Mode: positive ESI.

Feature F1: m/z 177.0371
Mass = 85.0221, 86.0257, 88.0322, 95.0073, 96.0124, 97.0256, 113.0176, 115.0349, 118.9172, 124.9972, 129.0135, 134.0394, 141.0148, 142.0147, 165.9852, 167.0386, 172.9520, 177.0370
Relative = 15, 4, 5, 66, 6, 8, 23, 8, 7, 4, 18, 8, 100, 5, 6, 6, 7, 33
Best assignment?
Tentative composition C4H10NaO6+. Another ion of the same compound would help confirm this. Elutes at 0.3 min.

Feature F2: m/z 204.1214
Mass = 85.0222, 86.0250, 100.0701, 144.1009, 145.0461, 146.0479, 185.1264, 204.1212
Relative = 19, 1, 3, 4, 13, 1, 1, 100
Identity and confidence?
Ion formula C9H18NO4+; adduct and structure open. This scan alone may not settle the call. Elutes at 0.3 min.

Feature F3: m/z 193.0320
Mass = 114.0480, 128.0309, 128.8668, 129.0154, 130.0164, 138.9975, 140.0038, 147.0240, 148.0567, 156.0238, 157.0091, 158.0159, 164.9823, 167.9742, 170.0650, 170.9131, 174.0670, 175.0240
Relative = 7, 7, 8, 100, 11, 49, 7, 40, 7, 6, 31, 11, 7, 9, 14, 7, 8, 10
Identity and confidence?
Ion formula C6H9O7+; adduct and structure open. This scan alone may not settle the call. Some main peaks are unassigned, so the spectrum may be mixed. Elutes at 0.3 min.

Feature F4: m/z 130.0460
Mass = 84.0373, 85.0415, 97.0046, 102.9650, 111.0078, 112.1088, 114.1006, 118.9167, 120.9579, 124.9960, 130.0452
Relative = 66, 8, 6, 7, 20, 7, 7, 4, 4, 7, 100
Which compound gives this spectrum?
Not annotated. Elutes at 0.3 min.

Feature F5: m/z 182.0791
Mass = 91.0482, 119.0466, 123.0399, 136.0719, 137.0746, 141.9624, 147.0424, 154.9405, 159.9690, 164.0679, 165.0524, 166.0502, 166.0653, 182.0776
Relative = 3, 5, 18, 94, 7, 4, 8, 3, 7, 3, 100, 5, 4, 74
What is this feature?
Precursor loses NH3 to 165.0524, CH2O2 to 136.0719. Candidate ion formulas, none certain: C7H13NNaO3+ 0.42. Elutes at 0.4 min.

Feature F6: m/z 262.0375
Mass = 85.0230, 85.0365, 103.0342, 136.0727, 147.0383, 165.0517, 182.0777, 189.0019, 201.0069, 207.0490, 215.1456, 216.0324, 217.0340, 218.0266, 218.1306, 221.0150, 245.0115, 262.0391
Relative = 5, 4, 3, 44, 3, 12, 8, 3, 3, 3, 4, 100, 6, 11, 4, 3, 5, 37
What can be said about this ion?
Likely formula C9H11NO6S ([M+H]+, ion C9H12NO6S+). This scan alone may not settle the call. Estimated probability 0.83. Elutes at 0.4 min.
Candidates for C9H11NO6S [M+H]+, with the chance of each: tyrosine O-sulfate, NC(Cc1ccc(OS(=O)(=O)O)cc1)C(=O)O (31%); 2-amino-3-(2-sulfooxyphenyl)propanoic acid, NC(Cc1ccccc1OS(=O)(=O)O)C(=O)O (5%); something else (64%)
Assigned peaks: 216.0324 C8H10NO4S+ (CH2O2 lost); 245.0115 C9H9O6S+ (NH3 lost); 262.0391 C9H12NO6S+ (precursor)

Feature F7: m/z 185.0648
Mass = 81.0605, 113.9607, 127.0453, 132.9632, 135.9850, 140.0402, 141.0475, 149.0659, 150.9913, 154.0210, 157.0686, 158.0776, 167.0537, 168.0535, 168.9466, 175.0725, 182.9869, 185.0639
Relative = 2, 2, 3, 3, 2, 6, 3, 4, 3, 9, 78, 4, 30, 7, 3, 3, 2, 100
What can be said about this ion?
Ion formula C6H9N4O3+; adduct and structure open. Possibly formed in the source. Elutes at 0.4 min.

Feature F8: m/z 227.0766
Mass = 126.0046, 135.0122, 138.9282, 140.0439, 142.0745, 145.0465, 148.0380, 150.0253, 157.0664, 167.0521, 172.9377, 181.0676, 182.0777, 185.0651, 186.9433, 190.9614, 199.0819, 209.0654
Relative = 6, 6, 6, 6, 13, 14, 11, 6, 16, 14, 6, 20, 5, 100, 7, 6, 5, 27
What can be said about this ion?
[M+H]+ of C8H10N4O4, probably 5-Acetylamino-6-formylamino-3-methyluracil, CC(=O)Nc1c(NC=O)[nH]c(=O)n(C)c1=O. Class: Organonitrogen compounds. Estimated probability 0.74. Elutes at 0.4 min.
Candidates for C8H10N4O4 [M+H]+, with the chance of each: 5-Acetylamino-6-formylamino-3-methyluracil, CC(=O)Nc1c(NC=O)[nH]c(=O)n(C)c1=O (74%); something else (26%)
Assigned peaks: 140.0439 C5H6N3O2+ (C3H5NO2 lost); 185.0651 C6H9N4O3+ (C2H2O lost); 199.0819 C7H11N4O3+ (CO lost); 209.0654 C8H9N4O3+ (H2O lost)

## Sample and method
Organism or sample type: Homo sapiens
Instrument: maXis
Run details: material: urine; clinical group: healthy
Data set: DrugMetabolism
Repository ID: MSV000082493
